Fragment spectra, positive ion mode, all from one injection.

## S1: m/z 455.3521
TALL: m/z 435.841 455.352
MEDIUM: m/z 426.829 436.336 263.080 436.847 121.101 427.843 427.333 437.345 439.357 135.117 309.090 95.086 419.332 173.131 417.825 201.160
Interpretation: Composition C30H47O3+; not identified further. Much of the strong signal is not assigned to this ion. RT 5.5 min.

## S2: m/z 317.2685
TALL: m/z 281.246 [C18H33O2+ (2 H2O lost)] 263.237 [C18H31O+ (3 H2O lost)]
MEDIUM: m/z 249.183 299.256 121.102 [C9H13+] 83.086 [C6H11+] 97.101 [C7H13+] 180.103 81.070 [C6H9+] 111.117 [C8H15+] 282.247 95.085 [C7H11+] 109.101 [C8H13+] 242.071 213.165 149.132 [C11H17+] 161.130
SHORT: m/z 282.210
Interpretation: Likely formula C18H36O4 ([M+H]+, ion C18H37O4+). Likely class: Fatty Acyls. RT 5.6 min.
Structure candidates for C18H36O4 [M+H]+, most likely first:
- 25% 9,10-Dihydroxystearic acid, CCCCCCCCC(O)C(O)CCCCCCCC(=O)O
- 3% 12,13-dihydroxy stearic acid, CCCCCC(O)C(O)CCCCCCCCCCC(=O)O
- 72% not listed

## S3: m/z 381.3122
TALL: m/z 381.311 [precursor] 363.300 [C22H39N2O2+ (H2O lost)]
MEDIUM: m/z 346.276 [C22H36NO2+ (H2O + NH3 lost)] 163.148 [C12H19+] 364.300 379.209 229.199 95.087 [C7H11+] 379.285 379.244 114.067
SHORT: m/z 110.072 336.266 181.158 [C12H21O+] 180.146 175.107 [C7H15N2O3+] 363.217 109.099
Interpretation: Tentative composition C22H41N2O3+. RT 5.1 min.

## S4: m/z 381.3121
TALL: m/z 363.301 [C22H39N2O2+ (H2O lost)] 381.310 [precursor]
MEDIUM: m/z 346.275 [C22H36NO2+ (H2O + NH3 lost)] 364.305 379.208
SHORT: m/z 119.086 [C9H11+] 163.150 379.296 345.366 379.259 135.117 [C10H15+] 131.086 [C10H11+] 365.317 257.190 348.295 364.247 253.199 149.134
Interpretation: Tentative composition C22H41N2O3+. RT 5.1 min.

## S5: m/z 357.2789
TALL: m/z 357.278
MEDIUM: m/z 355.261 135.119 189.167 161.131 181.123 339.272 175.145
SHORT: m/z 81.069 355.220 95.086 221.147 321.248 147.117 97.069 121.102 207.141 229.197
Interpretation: Composition C24H37O2+; not identified further. May be an in-source fragment. RT 5.5 min.

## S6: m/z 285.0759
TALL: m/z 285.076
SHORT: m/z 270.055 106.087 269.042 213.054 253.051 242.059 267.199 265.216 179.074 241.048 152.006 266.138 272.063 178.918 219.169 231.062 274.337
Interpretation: Likely formula C16H12O5 ([M+H]+, ion C16H13O5+). RT 5.5 min.

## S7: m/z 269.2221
TALL: m/z 129.103 [C6H13N2O+]
MEDIUM: m/z 269.226 [precursor] 251.209
SHORT: m/z 130.102 84.082 [C5H10N+] 81.069 [C6H9+] 249.132 223.164 95.086 [C7H11+] 240.164 252.212 255.130 112.075 123.120
Interpretation: Likely formula C15H28N2O2 ([M+H]+, ion C15H29N2O2+). Likely class: Carboxylic acids and derivatives. RT 5.2 min.
Structure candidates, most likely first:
- 9% Caprolactin B, CCC(C)CCCCC(=O)NC1CCCCNC1=O as [M+H]+
- 8% Caprolactin A, CC(C)CCCCCC(=O)NC1CCCCNC1=O as [M+H]+
- 7% N-(2-oxoazepan-3-yl)nonanamide, CCCCCCCCC(=O)NC1CCCCNC1=O as [M+H]+
- 3% Lys-C9:0, CCCCCCCCC(=O)NC(CCCCN)C(=O)O as [M+H-H2O]+ (in silico)
- 73% not listed

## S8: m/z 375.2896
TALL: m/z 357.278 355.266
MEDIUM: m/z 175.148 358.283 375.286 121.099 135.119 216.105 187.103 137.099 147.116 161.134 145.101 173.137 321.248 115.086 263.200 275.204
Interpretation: Composition C24H39O3+; not identified further. Much of the strong signal is not assigned to this ion. RT 5.6 min.

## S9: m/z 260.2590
TALL: m/z 260.260 [precursor] 242.246 [C15H32NO+ (H2O lost)]
MEDIUM: m/z 212.243 243.252
SHORT: m/z 199.129 224.237 [C15H30N+ (2 H2O lost)] 95.085 [C7H11+] 111.118 [C8H15+] 173.084 239.019 235.056 141.019 188.102 225.229 159.116 219.096 238.124 213.241
Interpretation: Tentative composition C15H34NO2+. This scan alone may not settle the call. RT 5.4 min.

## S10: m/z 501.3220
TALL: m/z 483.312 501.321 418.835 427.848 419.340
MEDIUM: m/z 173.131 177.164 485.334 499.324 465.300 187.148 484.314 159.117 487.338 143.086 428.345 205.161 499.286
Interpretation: Composition C30H45O6+; not identified further. RT 5.2 min.

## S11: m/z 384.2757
TALL: m/z 384.275 [precursor]
MEDIUM: m/z 163.149 [C12H19+]
SHORT: m/z 364.302 382.311 181.158 [C12H21O+] 93.071 121.101 [C9H13+] 366.322 144.104 95.085 [C7H11+] 365.312 164.149 131.084 367.227 99.081 [C6H11O+] 294.132 81.070 [C6H9+] 325.198
Interpretation: Tentative composition C21H38NO5+. RT 5.1 min.

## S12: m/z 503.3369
TALL: m/z 467.314 [C30H43O4+ (2 H2O lost)] 485.326 [C30H45O5+ (H2O lost)]
MEDIUM: m/z 449.301 439.321 [C29H43O3+ (CH2O2 + H2O lost)] 145.102 [C11H13+] 503.335 [precursor] 468.319 161.133 [C12H17+] 501.312 421.313 [C29H41O2+ (CH6O4 lost)] 235.170 [C15H23O2+] 486.328 221.154 [C14H21O2+] 189.163 [C14H21+] 175.151 426.838 121.099 187.146
Interpretation: Likely formula C30H46O6 ([M+H]+, ion C30H47O6+). Likely class: Prenol lipids. RT 5.5 min.

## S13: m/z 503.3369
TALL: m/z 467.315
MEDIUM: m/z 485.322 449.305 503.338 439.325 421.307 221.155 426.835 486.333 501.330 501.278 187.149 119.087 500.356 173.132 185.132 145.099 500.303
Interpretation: Composition C30H47O6+; not identified further. RT 5.5 min.

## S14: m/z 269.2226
TALL: m/z 129.102 [C6H13N2O+] 269.222 [precursor]
MEDIUM: m/z 123.119 130.103
SHORT: m/z 84.080 [C5H10N+] 251.210 81.071 [C6H9+] 241.039 101.091 97.103 218.127 110.997 188.061 228.101 199.067 207.174 212.125 102.114
Interpretation: Tentative composition C15H29N2O2+. Likely class: Carboxylic acids and derivatives. RT 5.2 min.
Structure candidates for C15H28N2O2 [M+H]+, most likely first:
- 7% Caprolactin A, CC(C)CCCCCC(=O)NC1CCCCNC1=O
- 4% Caprolactin B, CCC(C)CCCCC(=O)NC1CCCCNC1=O
- 89% not listed

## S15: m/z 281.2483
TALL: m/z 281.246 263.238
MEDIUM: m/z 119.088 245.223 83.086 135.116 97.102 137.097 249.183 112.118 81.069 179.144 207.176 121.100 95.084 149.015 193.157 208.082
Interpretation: Composition C18H33O2+; not identified further. RT 5.6 min.

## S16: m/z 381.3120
TALL: m/z 381.312 [precursor] 363.301 [C22H39N2O2+ (H2O lost)]
MEDIUM: m/z 346.276 [C22H36NO2+ (H2O + NH3 lost)] 364.301 292.229 [C18H30NO2+ (C4H11NO lost)] 275.197 163.074
SHORT: m/z 151.077 [C9H11O2+] 257.192 347.277 247.207 [C17H27O+] 135.081 [C9H11O+] 123.080 [C8H11O+] 345.290 [C22H37N2O+ (2 H2O lost)] 276.211 365.317 152.079 159.117 [C12H15+]
Interpretation: Tentative composition C22H41N2O3+. RT 5.2 min.

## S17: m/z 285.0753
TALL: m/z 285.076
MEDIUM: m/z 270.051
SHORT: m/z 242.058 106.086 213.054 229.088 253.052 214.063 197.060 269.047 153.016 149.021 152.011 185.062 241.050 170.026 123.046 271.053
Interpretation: Tentatively biochanin A, COc1ccc(-c2coc3cc(O)cc(O)c3c2=O)cc1 (C16H12O5, [M+H]+). RT 5.4 min.

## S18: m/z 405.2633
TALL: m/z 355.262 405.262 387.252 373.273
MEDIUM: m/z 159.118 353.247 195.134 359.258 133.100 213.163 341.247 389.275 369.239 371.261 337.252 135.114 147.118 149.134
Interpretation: Composition C24H37O5+; not identified further. RT 5.1 min.

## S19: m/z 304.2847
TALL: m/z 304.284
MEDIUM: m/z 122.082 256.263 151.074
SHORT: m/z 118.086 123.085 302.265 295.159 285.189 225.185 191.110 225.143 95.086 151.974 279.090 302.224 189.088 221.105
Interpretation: Tentative composition C17H38NO3+. RT 5.6 min.

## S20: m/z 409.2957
TALL: m/z 355.262 [C24H35O2+ (3 H2O lost)] 373.277 [C24H37O3+ (2 H2O lost)] 407.279
MEDIUM: m/z 353.248 371.258 374.280 389.269 161.132 [C12H17+] 185.133 [C14H17+] 147.115 356.270 [C24H36O2+•] 335.240 159.116 [C12H15+] 131.086 [C10H11+] 354.251 337.249
SHORT: m/z 281.092 390.278
Interpretation: Likely Muricholic acid, CC(CCC(=O)O)C1CCC2C3C(O)C(O)C4CC(O)CCC4(C)C3CCC12C or a close isomer (C24H40O5, [M+H]+). Likely class: Steroids and steroid derivatives. RT 5.2 min.
Structure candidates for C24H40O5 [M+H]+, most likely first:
- 18% Muricholic acid, CC(CCC(=O)O)C1CCC2C3C(O)C(O)C4CC(O)CCC4(C)C3CCC12C
- 4% 3alpha,11beta,12beta-Trihydroxy-5beta-cholan-24-oic Acid, CC(CCC(=O)O)C1CCC2C3CCC4CC(O)CCC4(C)C3C(O)C(O)C12C
- 3% 3beta,5alpha,6beta-Trihydroxycholan-24-oic Acid, CC(CCC(=O)O)C1CCC2C3CC(O)C4(O)CC(O)CCC4(C)C3CCC12C
- 75% not listed

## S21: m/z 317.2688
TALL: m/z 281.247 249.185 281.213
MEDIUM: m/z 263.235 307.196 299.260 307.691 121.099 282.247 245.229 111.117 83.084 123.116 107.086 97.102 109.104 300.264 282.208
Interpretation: Composition C18H37O4+; not identified further. Much of the strong signal is not assigned to this ion. RT 5.6 min.

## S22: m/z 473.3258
TALL: m/z 473.326 [precursor]
MEDIUM: m/z 455.316 [C29H43O4+ (H2O lost)] 427.319 [C28H43O3+ (CH2O2 lost)] 437.305 [C29H41O3+ (2 H2O lost)] 187.148 [C14H19+] 185.132 [C14H17+] 159.116 409.311 [C28H41O2+ (CH2O2 + H2O lost)] 149.096 [C10H13O+] 471.317 189.163 [C14H21+] 456.319 173.130 161.133 [C12H17+] 145.100 119.086 [C9H11+] 171.115 457.334
Interpretation: Likely formula C29H44O5 ([M+H]+, ion C29H45O5+). RT 5.3 min.

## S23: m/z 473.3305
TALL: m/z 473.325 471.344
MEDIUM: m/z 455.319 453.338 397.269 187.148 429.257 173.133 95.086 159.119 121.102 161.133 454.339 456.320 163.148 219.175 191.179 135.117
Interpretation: Tentative composition C29H45O5+. This scan alone may not settle the call. RT 5.1 min.

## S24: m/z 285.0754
TALL: m/z 285.076 [precursor]
SHORT: m/z 242.059 [C14H10O4+•] 270.052 [C15H10O5+•] 229.085 [C14H13O3+ (C2O2 lost)] 253.051 [C15H9O4+ (CH4O lost)] 106.087 213.052 152.012 [C7H4O4+•] 262.138 253.132 241.050 [C14H9O4+ (C2H4O lost)] 170.020 [C7H6O5+•] 283.189 257.077 232.122 217.118 167.032 149.027
Interpretation: Likely biochanin A, COc1ccc(-c2coc3cc(O)cc(O)c3c2=O)cc1 or a close isomer (C16H12O5, [M+H]+). Likely class: Isoflavonoids. RT 5.4 min.
Structure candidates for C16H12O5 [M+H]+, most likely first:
- 24% biochanin A, COc1ccc(-c2coc3cc(O)cc(O)c3c2=O)cc1
- 14% Prunetin, COc1cc(O)c2c(=O)c(-c3ccc(O)cc3)coc2c1
- 4% 5,7-dihydroxy-3-(3-methoxyphenyl)chromen-4-one, COc1cccc(-c2coc3cc(O)cc(O)c3c2=O)c1
- 58% not listed

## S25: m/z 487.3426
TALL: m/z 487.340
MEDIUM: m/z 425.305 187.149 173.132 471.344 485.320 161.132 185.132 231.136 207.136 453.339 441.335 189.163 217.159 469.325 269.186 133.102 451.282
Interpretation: Likely formula C30H46O5 ([M+H]+, ion C30H47O5+). RT 5.2 min.

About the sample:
Organism: Mus musculus
Acquired on: maXis
Run details: material: cecum; treatment: saline, Streptococcus
Study: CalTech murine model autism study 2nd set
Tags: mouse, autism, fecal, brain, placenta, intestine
